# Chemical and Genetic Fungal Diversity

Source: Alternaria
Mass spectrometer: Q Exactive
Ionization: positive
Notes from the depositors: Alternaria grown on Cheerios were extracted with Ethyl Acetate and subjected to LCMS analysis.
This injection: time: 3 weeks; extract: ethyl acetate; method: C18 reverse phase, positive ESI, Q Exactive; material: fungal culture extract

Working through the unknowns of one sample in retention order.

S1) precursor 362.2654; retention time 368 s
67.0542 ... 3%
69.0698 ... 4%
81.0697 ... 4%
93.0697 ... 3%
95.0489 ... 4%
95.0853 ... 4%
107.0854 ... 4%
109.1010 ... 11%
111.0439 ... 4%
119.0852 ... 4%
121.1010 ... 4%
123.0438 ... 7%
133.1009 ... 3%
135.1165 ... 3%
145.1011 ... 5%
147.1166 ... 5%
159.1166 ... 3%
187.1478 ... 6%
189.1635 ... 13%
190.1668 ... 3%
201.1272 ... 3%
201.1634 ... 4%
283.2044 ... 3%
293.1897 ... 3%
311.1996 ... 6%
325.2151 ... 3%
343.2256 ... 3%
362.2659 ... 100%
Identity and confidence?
Tentatively the lipid NAE 18:2;O (C20H37NO3, [M+Na]+). This ion alone may not settle the call. Estimated probability 0.82.
Peak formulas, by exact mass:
  67.0542 C5H7+
  69.0698 C5H9+
  81.0697 C6H9+
  93.0697 C7H9+
  95.0489 C6H7O+
  95.0853 C7H11+
  107.0854 C8H11+
  109.1010 C8H13+
  111.0439 C6H7O2+
  119.0852 C9H11+
  123.0438 C7H7O2+
  135.1165 C10H15+
  145.1011 C11H13+
  147.1166 C11H15+
  159.1166 C12H15+
  187.1478 C14H19+
  189.1635 C14H21+
  362.2659 precursor

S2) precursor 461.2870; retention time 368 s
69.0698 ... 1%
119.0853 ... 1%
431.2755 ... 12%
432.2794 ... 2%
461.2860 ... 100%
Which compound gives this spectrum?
Tentative composition C25H42NaO6+. A better scan would help confirm this. Estimated probability 0.79.
Peak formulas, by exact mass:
  69.0698 C5H9+
  119.0853 C9H11+
  431.2755 C24H40NaO5+
  461.2860 precursor

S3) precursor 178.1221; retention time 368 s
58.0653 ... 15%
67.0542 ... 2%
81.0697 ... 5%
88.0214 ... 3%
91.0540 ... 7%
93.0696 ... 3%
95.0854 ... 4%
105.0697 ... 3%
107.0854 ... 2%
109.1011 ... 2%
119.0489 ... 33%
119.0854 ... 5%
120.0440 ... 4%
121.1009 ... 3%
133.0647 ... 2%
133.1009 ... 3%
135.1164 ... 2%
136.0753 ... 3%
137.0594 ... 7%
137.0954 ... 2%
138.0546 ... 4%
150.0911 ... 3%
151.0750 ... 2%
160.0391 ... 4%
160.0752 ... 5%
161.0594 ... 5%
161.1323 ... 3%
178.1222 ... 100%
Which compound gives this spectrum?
Likely formula C11H15NO ([M+H]+, ion C11H16NO+). Estimated probability 0.85.
Peak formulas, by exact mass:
  58.0653 C3H8N+
  67.0542 C5H7+
  81.0697 C6H9+
  91.0540 C7H7+
  93.0696 C7H9+
  95.0854 C7H11+
  105.0697 C8H9+
  107.0854 C8H11+
  109.1011 C8H13+
  119.0489 C8H7O+
  119.0854 C9H11+
  120.0440 C7H6NO+
  133.0647 C9H9O+
  135.1164 C10H15+
  136.0753 C8H10NO+
  137.0954 C9H13O+
  150.0911 C9H12NO+
  178.1222 precursor

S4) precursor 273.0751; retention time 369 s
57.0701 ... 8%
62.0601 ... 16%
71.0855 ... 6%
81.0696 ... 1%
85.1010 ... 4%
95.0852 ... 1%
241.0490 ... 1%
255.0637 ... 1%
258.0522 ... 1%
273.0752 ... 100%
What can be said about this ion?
Likely formula C15H12O5 ([M+H]+, ion C15H13O5+).

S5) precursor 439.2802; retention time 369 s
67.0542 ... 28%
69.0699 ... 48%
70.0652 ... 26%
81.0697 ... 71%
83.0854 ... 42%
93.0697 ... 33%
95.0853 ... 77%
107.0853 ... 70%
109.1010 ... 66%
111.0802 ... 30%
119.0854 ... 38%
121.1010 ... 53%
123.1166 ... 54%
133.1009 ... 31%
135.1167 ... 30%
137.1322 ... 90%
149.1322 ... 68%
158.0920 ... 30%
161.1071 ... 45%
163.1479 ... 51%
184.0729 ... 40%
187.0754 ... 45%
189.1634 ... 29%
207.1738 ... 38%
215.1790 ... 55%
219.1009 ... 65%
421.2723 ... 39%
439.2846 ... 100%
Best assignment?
Formula candidates: C23H39N2O6+ (96% of fragment height). By mass alone: 163.1479 C12H19+, 161.1071 C10H13N2+, 158.0920 C6H12N3O2+, 149.1322 C11H17+, 137.1322 C10H17+, 135.1167 C10H15+, 119.0854 C9H11+, 111.0802 C7H11O+, 109.1010 C8H13+, 107.0853 C8H11+, 95.0853 C7H11+, 93.0697 C7H9+, 83.0854 C6H11+, 81.0697 C6H9+, 70.0652 C4H8N+, 69.0699 C5H9+, 67.0542 C5H7+.

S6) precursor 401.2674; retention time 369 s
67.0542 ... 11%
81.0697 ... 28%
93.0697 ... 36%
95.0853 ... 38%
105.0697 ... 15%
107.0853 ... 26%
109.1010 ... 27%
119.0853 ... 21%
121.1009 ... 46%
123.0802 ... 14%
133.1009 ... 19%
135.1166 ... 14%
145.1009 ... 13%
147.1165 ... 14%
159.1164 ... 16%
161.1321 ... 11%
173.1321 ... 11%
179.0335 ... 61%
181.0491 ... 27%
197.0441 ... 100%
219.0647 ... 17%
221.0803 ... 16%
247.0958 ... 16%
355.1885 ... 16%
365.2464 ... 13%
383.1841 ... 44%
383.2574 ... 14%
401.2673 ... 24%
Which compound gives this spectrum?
Ion formula C25H37O4+; adduct and structure open. Estimated probability 0.99.
Peak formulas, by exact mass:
  67.0542 C5H7+
  81.0697 C6H9+
  93.0697 C7H9+
  95.0853 C7H11+
  105.0697 C8H9+
  107.0853 C8H11+
  109.1010 C8H13+
  119.0853 C9H11+
  123.0802 C8H11O+
  135.1166 C10H15+
  145.1009 C11H13+
  147.1165 C11H15+
  159.1164 C12H15+
  161.1321 C12H17+
  173.1321 C13H17+
  179.0335 C9H7O4+
  181.0491 C9H9O4+
  219.0647 C12H11O4+
  221.0803 C12H13O4+
  247.0958 C14H15O4+
  365.2464 C25H33O2+
  383.2574 C25H35O3+
  401.2673 precursor
Candidates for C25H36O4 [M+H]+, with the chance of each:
  cacospongionolide B, C=C1CCCC2C1(C)CCC(C)C2(C)CCC1=CCC(C2=CC(=O)OC2O)OC1 (0.07)
  cacospongionolide, CC1CCC23CC2(C)CCCC3C1(C)CCC1=CCC(C2=CC(=O)OC2O)OC1 (0.03)
  none of these (0.90)

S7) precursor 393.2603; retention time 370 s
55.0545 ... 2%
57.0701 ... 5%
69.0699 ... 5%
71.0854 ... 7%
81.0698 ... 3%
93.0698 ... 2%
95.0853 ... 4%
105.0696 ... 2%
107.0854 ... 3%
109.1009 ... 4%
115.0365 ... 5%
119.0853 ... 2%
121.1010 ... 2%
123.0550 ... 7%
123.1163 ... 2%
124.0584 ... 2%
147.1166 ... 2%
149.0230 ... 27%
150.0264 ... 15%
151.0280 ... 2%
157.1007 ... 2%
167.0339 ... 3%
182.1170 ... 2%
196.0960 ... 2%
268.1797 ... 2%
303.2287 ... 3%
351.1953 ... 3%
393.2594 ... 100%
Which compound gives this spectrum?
Tentative composition C21H38NaO5+. A better scan would help confirm this.

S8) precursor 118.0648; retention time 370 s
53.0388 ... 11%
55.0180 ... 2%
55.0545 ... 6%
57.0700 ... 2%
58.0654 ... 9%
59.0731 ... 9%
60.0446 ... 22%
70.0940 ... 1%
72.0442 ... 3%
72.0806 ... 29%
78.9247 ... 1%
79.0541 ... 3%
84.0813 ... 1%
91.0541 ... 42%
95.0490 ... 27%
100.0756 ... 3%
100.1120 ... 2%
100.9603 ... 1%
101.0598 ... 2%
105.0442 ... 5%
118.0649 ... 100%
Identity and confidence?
Tentative composition C8H8N+.
